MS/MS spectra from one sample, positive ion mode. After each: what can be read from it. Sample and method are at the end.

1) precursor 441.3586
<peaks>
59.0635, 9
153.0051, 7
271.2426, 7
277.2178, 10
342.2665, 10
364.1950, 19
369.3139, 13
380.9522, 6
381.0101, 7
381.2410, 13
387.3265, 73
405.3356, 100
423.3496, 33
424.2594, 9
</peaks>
Neutral losses: H2O to 423.3496. Formula candidates: C26H49O5+ (48% of fragment height). Top candidate: [M+H]+ of C26H48O5. If C26H49O5+: main product ions: 423.3496 C26H47O4+, 405.3356 C26H45O3+, 387.3265 C26H43O2+, 369.3139 C26H41O+. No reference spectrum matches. Elutes at 0.8 min.

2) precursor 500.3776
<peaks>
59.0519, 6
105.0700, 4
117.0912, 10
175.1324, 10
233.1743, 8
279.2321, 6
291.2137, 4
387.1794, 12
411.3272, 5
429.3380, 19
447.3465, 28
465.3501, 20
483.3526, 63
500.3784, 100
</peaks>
Tentatively PPG (8), CC(O)COC(C)COC(C)COC(C)COC(C)COC(C)COC(C)COC(C)CO or a related isomer (C24H50O9, [M+NH4]+). Estimated probability 0.63. Elutes at 0.6 min.
Chance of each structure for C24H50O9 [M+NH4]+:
- PPG (8), CC(O)COC(C)COC(C)COC(C)COC(C)COC(C)COC(C)COC(C)CO (28%)
- not listed (72%)
Peak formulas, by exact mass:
- m/z 105.0700 C8H9+
- m/z 117.0912 C6H13O2+
- m/z 175.1324 C9H19O3+
- m/z 233.1743 C12H25O4+
- m/z 483.3526 C24H51O9+ (NH3 lost)
- m/z 500.3784 precursor

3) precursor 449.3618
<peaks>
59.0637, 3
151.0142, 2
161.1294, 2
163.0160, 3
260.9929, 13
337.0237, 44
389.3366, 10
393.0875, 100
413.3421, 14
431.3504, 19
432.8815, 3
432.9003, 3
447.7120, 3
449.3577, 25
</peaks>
Composition C28H49O4+; not identified further. This scan alone may not settle the call. Elutes at 0.9 min.

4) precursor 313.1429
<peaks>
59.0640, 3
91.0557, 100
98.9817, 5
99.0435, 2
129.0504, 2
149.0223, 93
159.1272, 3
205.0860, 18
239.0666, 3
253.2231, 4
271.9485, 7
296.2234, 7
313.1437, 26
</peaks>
Composition C19H21O4+; not identified further. This scan alone may not settle the call. Elutes at 0.9 min.

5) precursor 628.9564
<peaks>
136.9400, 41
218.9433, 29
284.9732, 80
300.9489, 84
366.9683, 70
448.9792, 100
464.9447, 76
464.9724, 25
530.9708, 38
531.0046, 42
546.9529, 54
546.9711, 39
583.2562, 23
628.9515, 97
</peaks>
Likely inorganic or metal-containing ion. This scan alone may not settle the call. Estimated probability 0.78. Elutes at 0.4 min.

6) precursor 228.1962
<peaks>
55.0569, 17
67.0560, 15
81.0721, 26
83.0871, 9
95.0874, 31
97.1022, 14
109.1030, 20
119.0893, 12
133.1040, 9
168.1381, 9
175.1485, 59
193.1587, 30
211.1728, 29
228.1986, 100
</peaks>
Low-mass fragments fit 97.1022 C7H13+. No confident formula. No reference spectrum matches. Elutes at 0.5 min.

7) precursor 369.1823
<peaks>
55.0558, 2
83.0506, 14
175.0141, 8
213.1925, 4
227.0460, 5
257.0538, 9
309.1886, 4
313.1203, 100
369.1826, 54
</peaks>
Best ion formula, uncertain: C21H25N2O4+. Estimated probability 0.73. Elutes at 0.8 min.
Peak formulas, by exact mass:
- m/z 227.0460 C12H7N2O3+
- m/z 313.1203 C17H17N2O4+ (C4H8 lost)
- m/z 369.1826 precursor

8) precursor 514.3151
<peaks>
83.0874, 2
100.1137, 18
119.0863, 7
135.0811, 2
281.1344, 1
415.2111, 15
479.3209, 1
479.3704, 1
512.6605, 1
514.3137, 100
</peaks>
Low-mass fragments fit 135.0811 C9H11O+, 119.0863 C9H11+. No confident formula. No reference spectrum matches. Elutes at 0.7 min.

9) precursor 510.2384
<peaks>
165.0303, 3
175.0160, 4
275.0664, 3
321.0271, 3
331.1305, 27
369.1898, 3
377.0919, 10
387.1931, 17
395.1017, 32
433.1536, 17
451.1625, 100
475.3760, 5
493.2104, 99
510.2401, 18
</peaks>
Best ion formula, uncertain: C22H42NO8P2+. This scan alone may not settle the call. Estimated probability 0.68. Elutes at 0.9 min.
Peak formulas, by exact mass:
- m/z 175.0160 C6H8O4P+
- m/z 395.1017 C15H25O8P2+
- m/z 433.1536 C19H31O7P2+ (C3H11NO lost)
- m/z 451.1625 C19H33O8P2+ (C3H9N lost)
- m/z 493.2104 C22H39O8P2+ (NH3 lost)
- m/z 510.2401 precursor

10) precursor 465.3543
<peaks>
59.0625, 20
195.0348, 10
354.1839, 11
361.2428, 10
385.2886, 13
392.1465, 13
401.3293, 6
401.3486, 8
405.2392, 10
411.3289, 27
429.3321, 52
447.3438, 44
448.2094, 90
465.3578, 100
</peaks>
Best ion formula, uncertain: C28H49O5+. Elutes at 0.9 min.

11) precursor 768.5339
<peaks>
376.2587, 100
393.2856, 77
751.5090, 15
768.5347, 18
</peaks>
Tentatively CC(C)(C)C(=O)Nc1cc(NC(=O)C(C)(C)C)cc(NC(=O)C(C)(C)C)c1 (C21H33N3O3, [2M+NH4]+). Likely class: Benzene and substituted derivatives. This ion alone may not settle the call. Estimated probability 0.64. Elutes at 0.6 min.
Peak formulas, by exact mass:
- m/z 393.2856 C21H37N4O3+
- m/z 751.5090 C42H67N6O6+ (NH3 lost)
- m/z 768.5347 precursor

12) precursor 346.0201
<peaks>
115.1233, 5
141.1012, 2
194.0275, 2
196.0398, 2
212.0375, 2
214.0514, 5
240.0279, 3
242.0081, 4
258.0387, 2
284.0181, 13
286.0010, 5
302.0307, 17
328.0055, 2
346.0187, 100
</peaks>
Likely metal adduct ion. Estimated probability 0.65. Elutes at 0.5 min.

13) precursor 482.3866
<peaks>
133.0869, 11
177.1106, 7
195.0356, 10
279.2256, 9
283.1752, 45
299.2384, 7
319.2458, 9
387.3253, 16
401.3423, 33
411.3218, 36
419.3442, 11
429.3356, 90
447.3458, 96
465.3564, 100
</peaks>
Likely formula C28H48O5 ([M+NH4]+, ion C28H52NO5+). Estimated probability 0.82. Elutes at 0.9 min.
Peak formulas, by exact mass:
- m/z 387.3253 C26H43O2+ (C2H9NO3 lost)
- m/z 401.3423 C27H45O2+ (CH7NO3 lost)
- m/z 429.3356 C28H45O3+ (2 H2O + NH3 lost)
- m/z 447.3458 C28H47O4+ (H2O + NH3 lost)
- m/z 465.3564 C28H49O5+ (NH3 lost)

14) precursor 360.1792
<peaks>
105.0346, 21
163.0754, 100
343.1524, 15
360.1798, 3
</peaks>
Tentatively Di(propylene glycol) dibenzoate, CC(COCC(C)OC(=O)c1ccccc1)OC(=O)c1ccccc1 or a related isomer (C20H22O5, [M+NH4]+). Estimated probability 0.58. Elutes at 1.0 min.
Chance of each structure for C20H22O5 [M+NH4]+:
- Di(propylene glycol) dibenzoate, CC(COCC(C)OC(=O)c1ccccc1)OC(=O)c1ccccc1 (40%)
- 3-(3-benzoyloxypropoxy)propyl benzoate, O=C(OCCCOCCCOC(=O)c1ccccc1)c1ccccc1 (8%)
- 2-(2-benzoyloxypropoxy)propyl benzoate, CC(COC(=O)c1ccccc1)OCC(C)OC(=O)c1ccccc1 (4%)
- 2-(1-benzoyloxypropan-2-yloxy)propyl benzoate, CC(COC(=O)c1ccccc1)OC(C)COC(=O)c1ccccc1 (3%)
- not listed (45%)
Peak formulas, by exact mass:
- m/z 105.0346 C7H5O+
- m/z 163.0754 C10H11O2+
- m/z 343.1524 C20H23O5+ (NH3 lost)
- m/z 360.1798 precursor

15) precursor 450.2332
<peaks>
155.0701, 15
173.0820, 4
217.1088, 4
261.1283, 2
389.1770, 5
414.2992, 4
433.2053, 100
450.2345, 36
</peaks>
[M+NH4]+ of C20H32O10, probably 1,4,7,14,17,20-hexaoxacyclohexacosane-8,13,21,26-tetrone, O=C1CCCCC(=O)OCCOCCOC(=O)CCCCC(=O)OCCOCCO1. Estimated probability 0.74. Elutes at 0.5 min.
Chance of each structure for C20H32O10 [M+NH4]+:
- 1,4,7,14,17,20-hexaoxacyclohexacosane-8,13,21,26-tetrone, O=C1CCCCC(=O)OCCOCCOC(=O)CCCCC(=O)OCCOCCO1 (74%)
- not listed (26%)
Peak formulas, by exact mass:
- m/z 155.0701 C8H11O3+
- m/z 433.2053 C20H33O10+ (NH3 lost)
- m/z 450.2345 precursor

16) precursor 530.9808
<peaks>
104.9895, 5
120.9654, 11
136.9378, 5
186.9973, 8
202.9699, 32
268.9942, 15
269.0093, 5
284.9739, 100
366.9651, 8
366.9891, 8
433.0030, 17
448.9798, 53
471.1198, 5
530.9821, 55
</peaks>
Likely inorganic or metal-containing ion. This scan alone may not settle the call. Estimated probability 0.65. Elutes at 0.4 min.

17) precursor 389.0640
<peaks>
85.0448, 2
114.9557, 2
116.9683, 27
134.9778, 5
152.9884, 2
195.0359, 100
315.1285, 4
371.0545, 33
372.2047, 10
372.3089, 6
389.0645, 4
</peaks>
The ion at 195.0359 would be the monomer if this is a proton-bound dimer. Neutral losses: H2O to 371.0545. No confident formula. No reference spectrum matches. Elutes at 1.0 min.

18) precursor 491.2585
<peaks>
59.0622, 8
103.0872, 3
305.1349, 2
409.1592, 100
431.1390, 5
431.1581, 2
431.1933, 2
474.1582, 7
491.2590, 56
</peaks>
Composition C22H39N2O10+; not identified further. This ion alone may not settle the call. Elutes at 0.5 min.

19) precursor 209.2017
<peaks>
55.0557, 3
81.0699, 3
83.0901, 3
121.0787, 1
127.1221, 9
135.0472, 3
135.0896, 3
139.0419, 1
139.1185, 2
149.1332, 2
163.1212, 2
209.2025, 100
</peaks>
Low-mass fragments fit 149.1332 C11H17+, 127.1221 C7H15N2+, 81.0699 C6H9+. No confident formula. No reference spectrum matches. Elutes at 0.5 min.

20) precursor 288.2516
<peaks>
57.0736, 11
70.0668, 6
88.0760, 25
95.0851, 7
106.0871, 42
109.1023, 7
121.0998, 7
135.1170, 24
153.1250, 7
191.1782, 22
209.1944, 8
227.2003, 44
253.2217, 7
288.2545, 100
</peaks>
Composition C16H34NO3+; not identified further. This scan alone may not settle the call. Estimated probability 0.90. Elutes at 0.9 min.
Peak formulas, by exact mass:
- m/z 95.0851 C7H11+
- m/z 109.1023 C8H13+
- m/z 135.1170 C10H15+
- m/z 227.2003 C14H27O2+ (C2H7NO lost)
- m/z 288.2545 precursor

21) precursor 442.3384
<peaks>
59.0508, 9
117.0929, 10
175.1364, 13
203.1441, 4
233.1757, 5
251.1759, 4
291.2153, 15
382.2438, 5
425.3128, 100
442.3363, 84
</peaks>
Neutral losses: NH3 to 425.3128. No confident formula. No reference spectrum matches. Elutes at 0.6 min.

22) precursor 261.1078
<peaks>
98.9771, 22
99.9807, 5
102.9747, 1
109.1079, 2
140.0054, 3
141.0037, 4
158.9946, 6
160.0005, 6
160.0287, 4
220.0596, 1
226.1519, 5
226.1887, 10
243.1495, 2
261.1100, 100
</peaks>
Composition C13H18NaO4+; not identified further. This ion alone may not settle the call. Elutes at 0.5 min.

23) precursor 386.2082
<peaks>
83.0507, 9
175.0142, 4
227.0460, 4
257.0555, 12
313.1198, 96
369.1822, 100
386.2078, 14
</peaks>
Best ion formula, uncertain: C19H33NO5P+. Estimated probability 0.57. Elutes at 0.9 min.
Peak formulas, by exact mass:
- m/z 313.1198 C15H22O5P+ (C4H11N lost)
- m/z 369.1822 C19H30O5P+ (NH3 lost)
- m/z 386.2078 precursor

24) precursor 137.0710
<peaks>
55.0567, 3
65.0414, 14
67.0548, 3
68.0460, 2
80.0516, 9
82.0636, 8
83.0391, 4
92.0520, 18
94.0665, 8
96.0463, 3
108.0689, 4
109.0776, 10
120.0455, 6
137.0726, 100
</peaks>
Best ion formula, uncertain: C7H9N2O+. This spectrum alone may not be enough to confirm it. Elutes at 0.5 min.

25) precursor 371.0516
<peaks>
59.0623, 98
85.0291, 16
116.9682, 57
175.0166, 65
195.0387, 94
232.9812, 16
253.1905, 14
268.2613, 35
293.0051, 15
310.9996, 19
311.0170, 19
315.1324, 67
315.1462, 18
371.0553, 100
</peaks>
Neutral losses: C6H6 to 293.0051. Low-mass fragments fit 85.0291 C4H5O2+. No confident formula. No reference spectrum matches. Elutes at 0.9 min.

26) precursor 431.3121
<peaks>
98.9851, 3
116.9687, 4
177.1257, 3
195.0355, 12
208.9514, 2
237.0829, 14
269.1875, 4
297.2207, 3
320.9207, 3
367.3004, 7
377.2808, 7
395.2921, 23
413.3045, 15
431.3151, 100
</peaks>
Composition C27H43O4+; not identified further. This scan alone may not settle the call. Elutes at 0.8 min.

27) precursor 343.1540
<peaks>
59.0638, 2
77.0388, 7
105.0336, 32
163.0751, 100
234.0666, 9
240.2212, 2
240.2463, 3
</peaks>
Tentatively Di(propylene glycol) dibenzoate, CC(COCC(C)OC(=O)c1ccccc1)OC(=O)c1ccccc1 (C20H22O5, [M+H]+). Estimated probability 0.68. Elutes at 1.0 min.
Chance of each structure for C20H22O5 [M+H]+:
- Di(propylene glycol) dibenzoate, CC(COCC(C)OC(=O)c1ccccc1)OC(=O)c1ccccc1 (68%)
- 2-(2-benzoyloxypropoxy)propyl benzoate, CC(COC(=O)c1ccccc1)OCC(C)OC(=O)c1ccccc1 (9%)
- 3-(3-benzoyloxypropoxy)propyl benzoate, O=C(OCCCOCCCOC(=O)c1ccccc1)c1ccccc1 (8%)
- 2-(1-benzoyloxypropan-2-yloxy)propyl benzoate, CC(COC(=O)c1ccccc1)OC(C)COC(=O)c1ccccc1 (8%)
- not listed (7%)
Peak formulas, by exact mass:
- m/z 77.0388 C6H5+
- m/z 105.0336 C7H5O+
- m/z 163.0751 C10H11O2+

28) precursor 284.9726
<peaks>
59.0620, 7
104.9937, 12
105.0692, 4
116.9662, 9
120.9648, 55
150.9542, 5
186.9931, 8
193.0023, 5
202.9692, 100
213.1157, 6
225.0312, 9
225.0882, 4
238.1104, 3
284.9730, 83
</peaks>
Likely inorganic or metal-containing ion. Estimated probability 0.80. Elutes at 0.5 min.

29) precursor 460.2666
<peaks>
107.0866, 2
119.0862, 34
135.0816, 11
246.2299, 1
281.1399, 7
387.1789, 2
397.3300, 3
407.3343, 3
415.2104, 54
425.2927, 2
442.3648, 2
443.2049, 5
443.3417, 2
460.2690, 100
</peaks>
Best ion formula, uncertain: C26H38NO6+. Estimated probability 0.59. Elutes at 0.7 min.
Peak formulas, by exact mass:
- m/z 107.0866 C8H11+
- m/z 119.0862 C9H11+
- m/z 135.0816 C9H11O+
- m/z 281.1399 C15H21O5+
- m/z 415.2104 C24H31O6+ (C2H7N lost)
- m/z 460.2690 precursor

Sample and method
Organism: Homo sapiens
Clinical group: bipolar disorder (type I)
Method: positive mode QTOF
Material: fasted plasma
Dataset: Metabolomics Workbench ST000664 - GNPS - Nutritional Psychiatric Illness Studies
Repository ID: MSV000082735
